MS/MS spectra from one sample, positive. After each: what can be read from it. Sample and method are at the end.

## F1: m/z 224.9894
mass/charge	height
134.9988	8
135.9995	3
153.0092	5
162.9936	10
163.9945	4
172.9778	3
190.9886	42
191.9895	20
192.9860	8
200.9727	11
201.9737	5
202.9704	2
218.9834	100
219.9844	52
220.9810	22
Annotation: Probably not a sample metabolite as such: iron adduct ion, FeC8H11NOS+. Estimated probability 0.83. tR 0.2 min.

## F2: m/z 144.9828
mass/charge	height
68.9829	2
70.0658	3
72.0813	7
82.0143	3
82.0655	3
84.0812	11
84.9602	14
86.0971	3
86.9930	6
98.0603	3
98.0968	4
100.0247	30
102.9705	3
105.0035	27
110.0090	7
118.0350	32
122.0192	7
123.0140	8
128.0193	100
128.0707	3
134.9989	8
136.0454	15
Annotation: Not annotated. tR 0.2 min.

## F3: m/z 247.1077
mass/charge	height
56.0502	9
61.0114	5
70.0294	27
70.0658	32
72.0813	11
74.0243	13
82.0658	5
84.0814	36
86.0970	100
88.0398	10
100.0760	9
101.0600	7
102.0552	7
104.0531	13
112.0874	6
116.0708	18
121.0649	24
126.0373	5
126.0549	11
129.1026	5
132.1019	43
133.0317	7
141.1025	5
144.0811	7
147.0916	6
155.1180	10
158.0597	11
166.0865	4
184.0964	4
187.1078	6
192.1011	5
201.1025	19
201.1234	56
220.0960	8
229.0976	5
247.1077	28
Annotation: Tentative composition C13H15N2O3+. tR 0.6 min.

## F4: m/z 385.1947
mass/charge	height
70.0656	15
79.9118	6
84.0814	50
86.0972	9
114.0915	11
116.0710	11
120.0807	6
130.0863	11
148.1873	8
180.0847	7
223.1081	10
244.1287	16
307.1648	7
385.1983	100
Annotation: Formula candidates: C22H29N2O2S+ (68% of fragment height). Small ions: 130.0863 C6H12NO2+, 120.0807 C8H10N+, 116.0710 C5H10NO2+, 114.0915 C6H12NO+, 84.0814 C5H10N+, 70.0656 C4H8N+. tR 0.8 min.

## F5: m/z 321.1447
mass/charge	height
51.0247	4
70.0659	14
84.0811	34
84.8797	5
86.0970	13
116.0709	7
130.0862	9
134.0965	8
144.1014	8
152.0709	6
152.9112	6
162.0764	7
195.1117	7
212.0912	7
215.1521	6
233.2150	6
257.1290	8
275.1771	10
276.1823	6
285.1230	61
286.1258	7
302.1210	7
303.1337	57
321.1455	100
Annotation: Likely formula C16H20N2O5 ([M+H]+, ion C16H21N2O5+). Estimated probability 0.78. tR 0.8 min.
Chance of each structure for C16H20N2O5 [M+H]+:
- 33% Cc1ncc(CO)c(Cc2nc(C)c(O)c(CO)c2CO)c1O
- 13% CC1=C(O)C(=CO)C(CO)=CN1Cc1cnc(C)c(O)c1CO
- 8% Cc1ncc(CO)c(CO)c1Oc1c(C)ncc(CO)c1CO
- 4% Cc1ncc(Cc2nc(C)c(O)c(CO)c2CO)c(CO)c1O
- 3% Cc1ncc(COCc2c(CO)cnc(C)c2O)c(CO)c1O
- 39% not listed
Peaks:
- 321.1455 = C16H21N2O5+ precursor
- 303.1337 = C16H19N2O4+
- 285.1230 = C16H17N2O3+
- 257.1290 = C15H17N2O2+
- 212.0912 = C10H14NO4+
- 162.0764 = C6H12NO4+
- 152.0709 = C8H10NO2+
- 144.1014 = C7H14NO2+
- 134.0965 = C9H12N+
- 130.0862 = C6H12NO2+
- 116.0709 = C5H10NO2+
- 86.0970 = C5H12N+
- 84.0811 = C5H10N+
- 70.0659 = C4H8N+

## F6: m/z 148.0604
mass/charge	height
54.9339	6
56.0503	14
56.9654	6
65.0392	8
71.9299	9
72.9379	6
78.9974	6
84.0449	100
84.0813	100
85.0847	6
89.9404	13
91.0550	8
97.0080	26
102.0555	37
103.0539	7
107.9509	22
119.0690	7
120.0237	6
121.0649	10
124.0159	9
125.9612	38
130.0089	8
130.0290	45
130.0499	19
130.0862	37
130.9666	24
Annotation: [M+H]+ of C5H9NO4, probably glutamic acid, NC(CCC(=O)O)C(=O)O. tR 0.9 min.

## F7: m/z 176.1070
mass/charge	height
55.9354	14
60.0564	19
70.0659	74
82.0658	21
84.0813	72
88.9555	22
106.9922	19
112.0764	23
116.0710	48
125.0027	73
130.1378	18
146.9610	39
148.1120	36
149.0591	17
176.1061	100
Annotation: Tentative composition C11H14NO+. tR 0.9 min.

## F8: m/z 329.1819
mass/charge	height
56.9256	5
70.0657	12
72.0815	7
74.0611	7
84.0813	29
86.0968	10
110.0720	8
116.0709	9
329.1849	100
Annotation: Formula candidates: C14H25N4O5+ (80% of fragment height). If right, neutral C14H24N4O5, [M+H]+. Under C14H25N4O5+: main product ions: 116.0709 C5H10NO2+, 110.0720 C5H8N3+, 86.0968 C5H12N+, 84.0813 C5H10N+, 74.0611 C3H8NO+, 72.0815 C4H10N+, 70.0657 C4H8N+. tR 1.2 min.

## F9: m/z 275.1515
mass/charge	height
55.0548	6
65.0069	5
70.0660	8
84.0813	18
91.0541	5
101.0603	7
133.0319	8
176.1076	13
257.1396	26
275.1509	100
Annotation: Small ions: 101.0603 C5H9O2+, 91.0541 C7H7+, 84.0813 C5H10N+, 55.0548 C4H7+. tR 1.4 min.

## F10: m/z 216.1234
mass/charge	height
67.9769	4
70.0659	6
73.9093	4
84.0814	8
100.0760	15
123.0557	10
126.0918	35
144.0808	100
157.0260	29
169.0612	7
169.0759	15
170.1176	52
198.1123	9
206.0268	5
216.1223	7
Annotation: Likely formula C10H17NO4 ([M+H]+, ion C10H18NO4+). Estimated probability 0.85. tR 1.6 min.
Chance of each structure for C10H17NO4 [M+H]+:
- 40% CC(C)C(C(=O)O)N1CCCC1C(=O)O
- 6% 3-methyl-2-(4-oxopentanoylamino)butanoic acid, CC(=O)CCC(=O)NC(C(=O)O)C(C)C
- 3% CCCC(=O)NC(CCC(C)=O)C(=O)O (in silico)
- 51% not listed
Peaks:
- 216.1223 = C10H18NO4+ precursor
- 198.1123 = C10H16NO3+
- 170.1176 = C9H16NO2+
- 144.0808 = C10H10N+
- 126.0918 = C7H12NO+
- 100.0760 = C5H10NO+
- 84.0814 = C5H10N+
- 70.0659 = C4H8N+

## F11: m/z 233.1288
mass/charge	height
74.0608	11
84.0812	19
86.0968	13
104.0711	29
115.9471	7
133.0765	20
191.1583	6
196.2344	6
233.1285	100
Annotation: Formula candidates: C13H17N2O2+ (62% of fragment height). If right, neutral C13H16N2O2, [M+H]+. Under C13H17N2O2+: fragment formulas: 133.0765 C8H9N2+, 104.0711 C4H10NO2+, 86.0968 C5H12N+, 84.0812 C5H10N+, 74.0608 C3H8NO+. tR 1.7 min.

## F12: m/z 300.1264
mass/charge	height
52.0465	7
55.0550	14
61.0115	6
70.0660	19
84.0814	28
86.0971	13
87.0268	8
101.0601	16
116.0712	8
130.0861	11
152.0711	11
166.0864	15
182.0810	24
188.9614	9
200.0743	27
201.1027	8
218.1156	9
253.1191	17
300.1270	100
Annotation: Formula candidates: C14H22NO4S+ (60% of fragment height). Small ions: 152.0711 C8H10NO2+, 130.0861 C6H12NO2+, 116.0712 C5H10NO2+, 101.0601 C5H9O2+, 86.0971 C5H12N+, 84.0814 C5H10N+. tR 1.8 min.

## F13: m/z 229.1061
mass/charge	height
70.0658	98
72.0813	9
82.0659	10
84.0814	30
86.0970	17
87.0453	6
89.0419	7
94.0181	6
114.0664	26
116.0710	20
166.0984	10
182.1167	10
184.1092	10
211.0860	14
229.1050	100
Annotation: Small ions: 114.0664 C4H8N3O+, 86.0970 C5H12N+, 84.0814 C5H10N+, 72.0813 C4H10N+, 70.0658 C4H8N+. tR 2.0 min.

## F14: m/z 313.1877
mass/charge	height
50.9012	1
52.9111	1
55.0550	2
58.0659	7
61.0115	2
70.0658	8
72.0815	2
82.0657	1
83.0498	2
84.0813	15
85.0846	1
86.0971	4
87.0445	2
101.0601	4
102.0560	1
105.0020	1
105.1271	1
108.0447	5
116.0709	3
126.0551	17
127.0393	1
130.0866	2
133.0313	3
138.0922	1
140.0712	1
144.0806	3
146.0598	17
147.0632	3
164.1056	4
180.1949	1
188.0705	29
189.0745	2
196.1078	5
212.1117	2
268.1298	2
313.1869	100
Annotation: Small ions: 144.0806 C10H10N+, 140.0712 C7H10NO2+, 130.0866 C6H12NO2+, 126.0551 C6H8NO2+, 116.0709 C5H10NO2+, 108.0447 C6H6NO+, 101.0601 C5H9O2+, 87.0445 C4H7O2+, 86.0971 C5H12N+, 84.0813 C5H10N+, 83.0498 C5H7O+, 82.0657 C5H8N+, 72.0815 C4H10N+, 70.0658 C4H8N+. tR 2.2 min.

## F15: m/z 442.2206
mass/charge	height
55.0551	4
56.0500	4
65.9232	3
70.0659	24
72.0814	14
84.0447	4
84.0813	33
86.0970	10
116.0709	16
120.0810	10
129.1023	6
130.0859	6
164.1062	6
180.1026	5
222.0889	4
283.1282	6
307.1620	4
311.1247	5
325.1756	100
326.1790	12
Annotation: Small ions: 129.1023 C6H13N2O+, 120.0810 C8H10N+, 116.0709 C5H10NO2+, 86.0970 C5H12N+, 84.0813 C5H10N+, 72.0814 C4H10N+. tR 2.4 min.

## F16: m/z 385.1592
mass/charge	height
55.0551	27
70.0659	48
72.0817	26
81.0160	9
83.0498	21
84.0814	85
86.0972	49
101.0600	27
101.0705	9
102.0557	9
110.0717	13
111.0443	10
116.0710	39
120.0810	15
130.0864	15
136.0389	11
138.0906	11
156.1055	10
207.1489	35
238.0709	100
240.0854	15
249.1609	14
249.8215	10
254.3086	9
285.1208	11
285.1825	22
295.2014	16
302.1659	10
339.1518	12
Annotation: Small ions: 130.0864 C6H12NO2+, 120.0810 C8H10N+, 116.0710 C5H10NO2+, 111.0443 C6H7O2+, 110.0717 C5H8N3+, 101.0600 C5H9O2+, 86.0972 C5H12N+, 84.0814 C5H10N+, 83.0498 C5H7O+. tR 2.5 min.

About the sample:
Organism or sample type: Rattus norvegicus
Mass spectrometer: Q Exactive
Latitude and longitude as deposited: 42.06 N, 87.67 W
Treatment: control diet
Extract: methanol-water methanol-water (1:1)
Material: feces
Time: time point 1
Method: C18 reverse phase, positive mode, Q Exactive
Strain: Sprague Dawley
Dataset: ONR Primary - Stool and Plasma
